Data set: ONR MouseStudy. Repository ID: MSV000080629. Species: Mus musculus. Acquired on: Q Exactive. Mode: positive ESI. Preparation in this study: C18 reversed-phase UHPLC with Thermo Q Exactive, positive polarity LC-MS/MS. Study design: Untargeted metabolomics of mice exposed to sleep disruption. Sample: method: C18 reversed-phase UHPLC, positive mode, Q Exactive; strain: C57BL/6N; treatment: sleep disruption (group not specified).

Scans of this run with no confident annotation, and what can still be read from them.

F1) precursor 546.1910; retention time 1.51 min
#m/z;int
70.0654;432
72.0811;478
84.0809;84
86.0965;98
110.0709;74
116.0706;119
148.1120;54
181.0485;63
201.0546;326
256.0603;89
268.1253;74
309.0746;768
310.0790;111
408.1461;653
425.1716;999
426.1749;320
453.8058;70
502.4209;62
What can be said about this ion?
Small ions: 148.1120 C10H14N+, 116.0706 C5H10NO2+, 110.0709 C5H8N3+, 86.0965 C5H12N+, 84.0809 C5H10N+, 72.0811 C4H10N+, 70.0654 C4H8N+. No confident formula. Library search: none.

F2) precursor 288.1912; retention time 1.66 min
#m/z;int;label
70.0655;487;C4H8N+
72.0811;402;C4H10N+
84.0810;274;C5H10N+
86.0601;129;C4H8NO+
86.0966;999;C5H12N+
112.0757;312;C6H10NO+
116.0706;422;C5H10NO2+
117.0738;138;
128.1068;118;C7H14NO+
129.1022;762;C6H13N2O+
130.0860;82;C6H12NO2+
132.1019;666;C6H14NO2+
134.0963;89;C9H12N+
143.1181;560;C7H15N2O+
157.0974;392;C7H13N2O2+
157.1337;219;C8H17N2O+
171.1128;145;C8H15N2O2+
203.1392;411;C9H19N2O3+
225.1602;105;C12H21N2O2+
271.1652;516;C13H23N2O4+
272.1682;91;
288.1920;173;C13H26N3O4+ precursor
Best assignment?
Likely formula C13H25N3O4 ([M+H]+, ion C13H26N3O4+). A better scan would help confirm this.

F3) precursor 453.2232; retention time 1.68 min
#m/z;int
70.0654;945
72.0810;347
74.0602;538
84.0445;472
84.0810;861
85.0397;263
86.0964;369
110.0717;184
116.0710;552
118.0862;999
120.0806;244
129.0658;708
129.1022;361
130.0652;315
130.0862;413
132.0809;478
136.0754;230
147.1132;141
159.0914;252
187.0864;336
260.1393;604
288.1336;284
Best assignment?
Small ions: 159.0914 C10H11N2+, 132.0809 C9H10N+, 130.0652 C9H8N+, 129.0658 C5H9N2O2+, 120.0806 C8H10N+, 118.0862 C5H12NO2+, 116.0710 C5H10NO2+, 86.0964 C5H12N+, 85.0397 C3H5N2O+, 84.0810 C5H10N+, 84.0445 C4H6NO+, 74.0602 C3H8NO+, 72.0810 C4H10N+, 70.0654 C4H8N+. Candidate ion formulas, none certain: C22H33N2O8+ (100% of fragment height). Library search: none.

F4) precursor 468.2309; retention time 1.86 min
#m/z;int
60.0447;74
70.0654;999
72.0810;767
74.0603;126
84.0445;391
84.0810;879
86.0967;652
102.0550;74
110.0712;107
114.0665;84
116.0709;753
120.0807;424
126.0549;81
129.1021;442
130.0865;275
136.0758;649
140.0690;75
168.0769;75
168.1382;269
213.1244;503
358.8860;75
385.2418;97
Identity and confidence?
Small ions: 120.0807 C8H10N+, 116.0709 C5H10NO2+, 102.0550 C4H8NO2+, 86.0967 C5H12N+, 84.0810 C5H10N+, 84.0445 C4H6NO+, 74.0603 C3H8NO+, 72.0810 C4H10N+, 70.0654 C4H8N+, 60.0447 C2H6NO+. Candidate ion formulas, none certain: C26H34N3O3S+ (92% of fragment height). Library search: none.

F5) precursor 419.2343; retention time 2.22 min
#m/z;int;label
70.0655;465;C4H8N+
72.0811;467;C4H10N+
84.0446;143;C4H6NO+
84.0811;402;C5H10N+
86.0965;999;C5H12N+
110.0715;70;C5H8N3+
116.0704;358;C5H10NO2+
120.0806;217;C8H10N+
128.0703;71;C6H10NO2+
129.1022;69;C6H13N2O+
130.0500;74;C5H8NO3+
130.0652;76;C9H8N+
130.0864;69;C6H12NO2+
132.0806;92;C9H10N+
141.1020;666;C7H13N2O+
159.0914;314;C10H11N2+
171.0763;64;C7H11N2O3+
187.0865;203;C11H11N2O+
188.0706;224;C11H10NO2+
256.0681;162;
272.1761;277;C16H22N3O+
300.1696;181;C17H22N3O2+
What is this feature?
Best ion formula, uncertain: C18H35N4O5S+. The call may need more than this one scan.

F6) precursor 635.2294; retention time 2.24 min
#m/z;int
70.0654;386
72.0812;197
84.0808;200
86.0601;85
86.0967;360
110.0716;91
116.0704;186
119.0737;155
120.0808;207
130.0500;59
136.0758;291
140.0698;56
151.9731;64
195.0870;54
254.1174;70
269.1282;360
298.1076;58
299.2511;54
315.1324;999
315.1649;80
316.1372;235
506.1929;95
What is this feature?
Small ions: 130.0500 C5H8NO3+, 120.0808 C8H10N+, 116.0704 C5H10NO2+, 86.0967 C5H12N+, 86.0601 C4H8NO+, 84.0808 C5H10N+, 72.0812 C4H10N+, 70.0654 C4H8N+. No confident formula. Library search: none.

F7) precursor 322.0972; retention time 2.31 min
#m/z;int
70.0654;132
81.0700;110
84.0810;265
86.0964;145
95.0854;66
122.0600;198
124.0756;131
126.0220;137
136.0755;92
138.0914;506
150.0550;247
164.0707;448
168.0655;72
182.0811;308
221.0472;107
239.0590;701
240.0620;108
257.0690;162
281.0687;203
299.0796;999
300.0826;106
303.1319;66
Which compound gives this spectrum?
Small ions: 95.0854 C7H11+, 86.0964 C5H12N+, 84.0810 C5H10N+, 81.0700 C6H9+, 70.0654 C4H8N+. No confident formula. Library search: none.

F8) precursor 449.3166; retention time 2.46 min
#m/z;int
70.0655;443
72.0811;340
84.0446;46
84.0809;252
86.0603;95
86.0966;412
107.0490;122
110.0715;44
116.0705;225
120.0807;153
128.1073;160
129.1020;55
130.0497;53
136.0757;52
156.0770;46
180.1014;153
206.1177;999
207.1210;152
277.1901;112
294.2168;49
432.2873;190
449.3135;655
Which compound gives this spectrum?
Candidate ion formulas, none certain: C29H41N2O2+ (87% of fragment height). If C29H41N2O2+: main product ions: 432.2873 C29H38NO2+, 277.1901 C16H25N2O2+, 206.1177 C12H16NO2+, 180.1014 C10H14NO2+, 136.0757 C8H10NO+, 129.1020 C6H13N2O+, 128.1073 C7H14NO+, 120.0807 C8H10N+, 116.0705 C5H10NO2+, 107.0490 C7H7O+, 86.0966 C5H12N+, 86.0603 C4H8NO+, 84.0809 C5H10N+, 84.0446 C4H6NO+, 72.0811 C4H10N+, 70.0655 C4H8N+. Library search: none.
